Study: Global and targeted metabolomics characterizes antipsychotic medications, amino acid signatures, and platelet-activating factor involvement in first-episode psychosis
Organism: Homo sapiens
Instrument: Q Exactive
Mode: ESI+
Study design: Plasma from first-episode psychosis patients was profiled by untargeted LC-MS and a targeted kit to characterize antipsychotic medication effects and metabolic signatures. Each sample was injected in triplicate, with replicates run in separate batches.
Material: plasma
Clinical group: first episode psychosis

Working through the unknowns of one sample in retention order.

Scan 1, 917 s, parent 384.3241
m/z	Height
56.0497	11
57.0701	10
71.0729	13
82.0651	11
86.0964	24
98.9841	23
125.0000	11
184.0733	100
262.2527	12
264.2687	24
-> Low-mass fragments fit 86.0964 C5H12N+, 82.0651 C5H8N+, 57.0701 C4H9+, 56.0497 C3H6N+.

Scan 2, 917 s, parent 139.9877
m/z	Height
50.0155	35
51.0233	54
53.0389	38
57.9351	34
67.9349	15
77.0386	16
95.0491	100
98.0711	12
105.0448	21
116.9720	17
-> Not annotated.

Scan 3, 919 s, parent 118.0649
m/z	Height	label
50.0155	32	C4H2+•
51.0233	53	C4H3+ (loss of C4H5N)
53.0389	31	C4H5+ (loss of C4H3N)
58.0654	28
59.0731	6
65.0023	9
77.0386	16	C6H5+ (loss of C2H3N)
95.0491	73
105.0446	15
118.0651	100	C8H8N+ (precursor)
-> The ion is C8H8N+.

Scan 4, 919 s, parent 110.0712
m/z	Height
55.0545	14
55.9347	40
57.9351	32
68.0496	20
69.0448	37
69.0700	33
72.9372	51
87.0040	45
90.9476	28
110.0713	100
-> Likely inorganic or metal-containing ion. A better scan would help confirm this.

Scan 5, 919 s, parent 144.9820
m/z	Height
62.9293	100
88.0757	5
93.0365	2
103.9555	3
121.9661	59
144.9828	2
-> Likely inorganic or metal-containing ion.

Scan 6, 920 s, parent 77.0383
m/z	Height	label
50.0155	44	C4H2+•
51.0233	100	C4H3+ (loss of C2H2)
51.7390	5
53.0024	6
53.0389	10
59.0368	14
59.4520	5
59.7798	5
72.9708	5
77.0385	8	C6H5+ (precursor)
-> The ion is C6H5+. May be an in-source fragment.

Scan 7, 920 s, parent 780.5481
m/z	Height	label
57.0702	18	C4H9+
67.0544	33	C5H7+
71.0730	27
81.0699	28	C6H9+
86.0964	97	C5H12N+
146.9818	45	C2H5NaO4P+
184.0735	24
597.4839	29
721.4780	28	C39H71NaO8P+ (loss of C3H9N)
780.5504	100	C42H80NNaO8P+ (precursor)
-> C42H80NNaO8P+; most likely C42H80NO8P as [M+Na]+. No structure assigned. Class: Glycerophospholipids.

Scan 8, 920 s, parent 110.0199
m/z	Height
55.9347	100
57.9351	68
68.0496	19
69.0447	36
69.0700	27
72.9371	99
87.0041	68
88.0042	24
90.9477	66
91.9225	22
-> Likely inorganic or metal-containing ion.

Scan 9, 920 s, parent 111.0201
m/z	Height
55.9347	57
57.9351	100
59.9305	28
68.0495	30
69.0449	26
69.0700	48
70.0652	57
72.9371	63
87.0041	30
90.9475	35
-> Likely inorganic or metal-containing ion.

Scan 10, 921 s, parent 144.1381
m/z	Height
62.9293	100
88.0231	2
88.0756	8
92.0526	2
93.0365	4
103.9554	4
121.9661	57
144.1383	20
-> Tentative composition C8H18NO+. The call may need more than this one scan. Some main peaks are unassigned, so the spectrum may be mixed.

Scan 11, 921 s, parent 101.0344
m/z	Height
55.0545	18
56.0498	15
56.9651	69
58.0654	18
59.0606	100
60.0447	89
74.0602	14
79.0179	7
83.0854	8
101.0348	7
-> Tentative composition C3H5N2O2+. Some main peaks are unassigned, so the spectrum may be mixed.

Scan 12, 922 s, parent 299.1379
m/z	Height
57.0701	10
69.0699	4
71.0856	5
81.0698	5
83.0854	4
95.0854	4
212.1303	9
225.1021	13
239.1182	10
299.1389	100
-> Likely calcium adduct ion: CaC11H23N4O3+.

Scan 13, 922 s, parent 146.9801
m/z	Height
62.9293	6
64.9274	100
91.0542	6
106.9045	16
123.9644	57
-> Likely inorganic or metal-containing ion.

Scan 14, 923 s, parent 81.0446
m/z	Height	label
53.0025	2
53.9978	8
54.0341	100	C3H4N+ (loss of HCN)
56.9650	11
81.0447	29	C4H5N2+ (precursor)
-> C4H5N2+; most likely C4H4N2 as [M+H]+. No structure assigned.
Candidates, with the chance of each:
- Pyrimidine, c1cncnc1 as [M+H]+ (18%)
- 1H-imidazol-5-ylmethanol, OCc1cnc[nH]1 as [M+H-H2O]+ (7%)
- Pyrazine, c1cnccn1 as [M+H]+ (3%)
- other (72%)

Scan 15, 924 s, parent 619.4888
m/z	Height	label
91.9211	2
337.2328	2
338.2382	2
339.2503	59	C18H36NaO4+
340.2540	5
619.4896	100	C36H68NaO6+ (precursor)
-> Tentative composition C36H68NaO6+.

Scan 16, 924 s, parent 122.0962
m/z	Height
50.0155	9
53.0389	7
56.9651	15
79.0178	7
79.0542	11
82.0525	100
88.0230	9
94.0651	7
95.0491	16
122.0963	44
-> The ion is C8H12N+. Some main peaks are unassigned, so the spectrum may be mixed.

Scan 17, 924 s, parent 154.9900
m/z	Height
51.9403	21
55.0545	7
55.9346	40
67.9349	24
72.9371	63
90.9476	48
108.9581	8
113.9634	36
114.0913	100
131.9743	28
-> Likely inorganic or metal-containing ion.

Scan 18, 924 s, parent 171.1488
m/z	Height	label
50.0155	8
53.0025	8	C3HO+ (loss of C6H18N2)
55.0545	71	C4H7+ (loss of C5H12N2O)
69.0699	9	C5H9+ (loss of C4H10N2O)
72.0444	100	C3H6NO+ (loss of C6H13N)
83.0855	16	C6H11+ (loss of C3H8N2O)
89.0710	56	C3H9N2O+ (loss of C6H10)
93.0573	51	C6H7N+•
109.1008	6	C8H13+ (loss of CH6N2O)
171.1484	57	C9H19N2O+ (precursor)
-> C9H19N2O+; most likely C9H18N2O as [M+H]+. No structure assigned.
Candidates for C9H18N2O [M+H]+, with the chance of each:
- 3-Cyclohexyl-1,1-dimethylurea, CN(C)C(=O)NC1CCCCC1 (29%)
- other (71%)

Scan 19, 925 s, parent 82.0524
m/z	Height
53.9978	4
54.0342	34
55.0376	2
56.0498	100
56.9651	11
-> Low-mass fragments fit 54.0342 C3H4N+.

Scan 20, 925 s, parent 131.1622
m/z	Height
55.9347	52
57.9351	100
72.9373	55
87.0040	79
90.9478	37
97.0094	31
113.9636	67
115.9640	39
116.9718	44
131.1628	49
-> Likely inorganic or metal-containing ion.

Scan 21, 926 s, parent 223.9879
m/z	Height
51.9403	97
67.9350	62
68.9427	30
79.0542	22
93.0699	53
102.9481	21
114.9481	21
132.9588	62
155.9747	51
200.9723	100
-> Likely inorganic or metal-containing ion.

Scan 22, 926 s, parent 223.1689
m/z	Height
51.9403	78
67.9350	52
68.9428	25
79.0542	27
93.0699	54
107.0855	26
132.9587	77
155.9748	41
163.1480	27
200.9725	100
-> C14H23O2+; most likely C14H22O2 as [M+H]+. No structure assigned. Some main peaks are unassigned, so the spectrum may be mixed.

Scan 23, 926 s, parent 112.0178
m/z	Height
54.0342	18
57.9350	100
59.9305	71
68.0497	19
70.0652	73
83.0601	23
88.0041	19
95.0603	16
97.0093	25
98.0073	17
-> No annotation.

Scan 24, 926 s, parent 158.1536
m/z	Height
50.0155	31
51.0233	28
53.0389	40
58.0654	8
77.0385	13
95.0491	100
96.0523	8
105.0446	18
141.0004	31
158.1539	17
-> Tentative composition C9H20NO+. The call may need more than this one scan. Some main peaks are unassigned, so the spectrum may be mixed.

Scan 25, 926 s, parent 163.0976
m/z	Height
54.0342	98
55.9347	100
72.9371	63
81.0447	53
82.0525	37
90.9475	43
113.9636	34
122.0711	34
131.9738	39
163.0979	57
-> The ion is C8H11N4+.

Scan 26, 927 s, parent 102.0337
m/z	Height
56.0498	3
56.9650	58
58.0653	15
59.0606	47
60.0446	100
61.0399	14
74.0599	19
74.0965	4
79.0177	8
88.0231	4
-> Unassigned.

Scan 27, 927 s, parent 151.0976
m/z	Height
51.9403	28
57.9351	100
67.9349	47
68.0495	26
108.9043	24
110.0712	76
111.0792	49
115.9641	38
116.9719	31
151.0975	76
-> Tentative composition C7H11N4+. The call may need more than this one scan.

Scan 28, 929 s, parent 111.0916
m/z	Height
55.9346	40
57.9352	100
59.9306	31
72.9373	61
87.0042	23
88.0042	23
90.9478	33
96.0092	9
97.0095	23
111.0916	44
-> Likely inorganic or metal-containing ion.
